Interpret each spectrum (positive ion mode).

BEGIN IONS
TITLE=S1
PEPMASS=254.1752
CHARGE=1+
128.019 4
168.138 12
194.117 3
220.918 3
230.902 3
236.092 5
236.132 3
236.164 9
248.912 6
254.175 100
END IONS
Ion formula probably C14H24NO3+. A better scan would help confirm this. Eluted at 1.2 min.

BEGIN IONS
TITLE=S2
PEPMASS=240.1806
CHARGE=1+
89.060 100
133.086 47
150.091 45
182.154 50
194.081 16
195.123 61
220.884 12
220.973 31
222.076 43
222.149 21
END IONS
Ion formula probably C10H26NO5+. Eluted at 1.3 min.

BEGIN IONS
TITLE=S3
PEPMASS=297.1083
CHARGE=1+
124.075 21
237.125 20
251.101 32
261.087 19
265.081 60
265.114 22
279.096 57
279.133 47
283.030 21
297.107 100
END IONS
The ion is C13H17N2O6+. A better scan would help confirm this. Eluted at 1.3 min.

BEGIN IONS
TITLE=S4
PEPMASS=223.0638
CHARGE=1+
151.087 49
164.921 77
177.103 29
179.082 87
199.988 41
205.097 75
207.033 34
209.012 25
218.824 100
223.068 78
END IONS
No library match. No formula scored well. Eluted at 1.2 min.

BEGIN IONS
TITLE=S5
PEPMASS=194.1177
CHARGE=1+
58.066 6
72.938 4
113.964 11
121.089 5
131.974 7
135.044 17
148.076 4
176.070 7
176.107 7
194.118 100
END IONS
Ion C11H16NO2+, likely [M+H]+ of C11H15NO2; structure open. (p = 0.72). Eluted at 1.3 min.
Peak assignments: 58.066 C3H8N+; 121.089 C8H11N+•; 135.044 C8H7O2+ loss of C3H9N; 148.076 C9H10NO+ loss of C2H6O; 176.107 C11H14NO+ loss of H2O; 194.118 C11H16NO2+ precursor

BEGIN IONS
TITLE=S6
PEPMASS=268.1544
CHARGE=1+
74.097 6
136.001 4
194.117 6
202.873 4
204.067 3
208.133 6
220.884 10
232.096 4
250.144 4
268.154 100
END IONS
Ion formula probably C14H22NO4+. Eluted at 1.2 min.

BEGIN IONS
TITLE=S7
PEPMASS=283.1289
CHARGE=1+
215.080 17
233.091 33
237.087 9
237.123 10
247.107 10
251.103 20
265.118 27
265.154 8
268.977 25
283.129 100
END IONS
Ion C13H19N2O5+, likely [M+H]+ of C13H18N2O5; structure open. (p = 0.74). Eluted at 1.3 min.
Peak assignments: 215.080 C9H13NO5+•; 237.123 C12H17N2O3+ loss of CH2O2; 251.103 C12H15N2O4+ loss of CH4O; 265.118 C13H17N2O4+ loss of H2O; 283.129 C13H19N2O5+ precursor

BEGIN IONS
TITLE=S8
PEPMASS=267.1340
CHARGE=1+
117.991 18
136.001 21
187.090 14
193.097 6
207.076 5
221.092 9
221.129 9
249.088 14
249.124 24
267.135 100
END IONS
Ion formula probably C13H19N2O4+. A better scan would help confirm this. Eluted at 1.3 min.

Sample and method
Source given for the study: environmental samples
Instrument: Q Exactive
Sample: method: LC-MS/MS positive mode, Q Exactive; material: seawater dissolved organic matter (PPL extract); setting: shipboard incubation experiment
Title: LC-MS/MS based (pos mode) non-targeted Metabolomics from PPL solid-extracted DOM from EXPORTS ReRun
